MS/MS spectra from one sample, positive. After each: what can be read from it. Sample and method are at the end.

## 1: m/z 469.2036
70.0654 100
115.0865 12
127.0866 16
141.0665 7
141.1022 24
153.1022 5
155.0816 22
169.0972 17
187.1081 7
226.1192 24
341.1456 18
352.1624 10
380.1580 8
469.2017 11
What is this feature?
Ranked ion formulas (unconfirmed): C19H29N6O8+ (score 0.09, explains 95%). By mass alone: 169.0972 C8H13N2O2+, 155.0816 C7H11N2O2+, 153.1022 C8H13N2O+, 141.1022 C7H13N2O+, 127.0866 C6H11N2O+, 115.0865 C5H11N2O+, 70.0654 C4H8N+. Often a marker: 70.0654 (proline immonium); isomers are possible. Observed at 129 s.

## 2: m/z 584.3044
70.0654 86 C4H8N+
86.0601 35 C4H8NO+
127.0866 16 C6H11N2O+
141.1022 26 C7H13N2O+
143.0818 19 C6H11N2O2+
143.1180 13 C7H15N2O+
155.0814 19 C7H11N2O2+
169.0972 46 C8H13N2O2+
171.0764 63 C7H11N2O3+
244.1293 100 C10H18N3O4+
268.1293 15 C12H18N3O4+
311.1722 13 C14H23N4O4+
339.1663 21 C15H23N4O5+
414.1984 86 C17H28N5O7+
Annotation?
Ion formula probably C25H42N7O9+. (p = 0.64). Observed at 122 s.

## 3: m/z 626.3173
70.0655 52 C4H8N+
86.0602 27 C4H8NO+
127.0869 14 C6H11N2O+
143.0818 14 C6H11N2O2+
143.1187 9 C7H15N2O+
155.0822 13 C7H11N2O2+
171.0766 50 C7H11N2O3+
189.0872 66 C7H13N2O4+
268.1304 9 C13H14N7+
286.1399 100 C12H20N3O5+
286.1710 6
289.0519 4
456.2103 20
610.1946 4
Annotation?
Ion C27H44N7O10+, likely [M+H]+ of C27H43N7O10; structure open. Class: Polypeptides. (p = 0.83). Observed at 112 s.

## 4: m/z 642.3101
70.0654 100 C4H8N+
86.0601 22 C4H8NO+
127.0868 26 C6H11N2O+
143.0813 13 C6H11N2O2+
155.0811 14 C7H11N2O2+
169.1337 23 C9H17N2O+
171.0764 50 C7H11N2O3+
183.1494 45 C10H19N2O+
211.1439 17 C11H19N2O2+
217.1183 12 C9H17N2O4+
268.1294 12 C12H18N3O4+
286.1763 31 C13H24N3O4+
353.2190 16 C17H29N4O4+
456.2419 31 C15H34N7O9+
What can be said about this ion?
Ion formula probably C27H44N7O11+. This spectrum alone may not be enough to confirm it. (p = 0.72). Observed at 145 s.

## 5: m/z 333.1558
91.8891 2
95.0605 2
96.0682 4
109.0761 19 C6H9N2+
122.0601 26 C7H8NO+
124.0868 2
126.1027 4 C6H12N3+
143.1178 3 C7H15N2O+
153.0658 6 C7H9N2O2+
170.0924 15 C7H12N3O2+
247.1555 20 C13H19N4O+
289.1661 2
291.1452 64 C14H19N4O3+
333.1559 100 C16H21N4O4+ precursor
Identity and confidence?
Ion formula probably C16H21N4O4+. Class: Carboxylic acids and derivatives. (p = 0.86). Observed at 117 s.

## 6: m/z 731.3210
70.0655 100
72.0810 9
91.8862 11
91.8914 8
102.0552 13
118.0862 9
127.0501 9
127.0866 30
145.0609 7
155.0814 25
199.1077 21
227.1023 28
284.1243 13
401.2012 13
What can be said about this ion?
By mass alone: 155.0814 C7H11N2O2+, 145.0609 C5H9N2O3+, 127.0866 C6H11N2O+, 127.0501 C5H7N2O2+, 118.0862 C5H12NO2+, 102.0552 C4H8NO2+, 72.0810 C4H10N+, 70.0655 C4H8N+. Often a marker: 70.0655 (proline immonium); isomers are possible. Observed at 115 s.

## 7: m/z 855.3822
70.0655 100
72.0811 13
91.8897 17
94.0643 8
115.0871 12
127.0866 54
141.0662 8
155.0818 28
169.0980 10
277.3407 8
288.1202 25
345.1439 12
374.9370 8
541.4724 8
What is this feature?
By mass alone: 155.0818 C7H11N2O2+, 141.0662 C6H9N2O2+, 127.0866 C6H11N2O+, 115.0871 C5H11N2O+, 72.0811 C4H10N+, 70.0655 C4H8N+. Often a marker: 70.0655 (proline immonium); isomers are possible. Observed at 119 s.

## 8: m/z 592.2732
70.0653 10 C4H8N+
86.0602 44 C4H8NO+
115.0865 8 C5H11N2O+
120.0810 18 C8H10N+
143.0816 45 C6H11N2O2+
147.0765 9 C5H11N2O3+
171.0765 100 C7H11N2O3+
177.1024 15 C10H13N2O+
188.1028 12 C7H14N3O3+
214.1184 8 C9H16N3O3+
242.1136 88 C10H16N3O4+
285.1561 15 C12H21N4O4+
313.1506 25 C13H21N4O5+
388.1828 52 C15H26N5O7+
Which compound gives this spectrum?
Ion C26H38N7O9+, likely [M+H]+ of C26H37N7O9; structure open. (p = 0.81). Observed at 132 s.
Ranked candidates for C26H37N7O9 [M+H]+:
- CC(NC(=O)CNC(=O)C1CC(O)CN1C(=O)C(Cc1ccccc1)NC(=O)CN)C(=O)NC(C)C(=O)NCC(=O)O (in silico), p=0.15
- none of these, p=0.85

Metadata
Acquired on: Q Exactive
Run type: medium control
Material: spent coffee grounds
Time: 8 days
Method: C18 positive mode Q Exactive
Extract: methanol-water 4:1
Study: Paenibacillus in spent coffee grounds
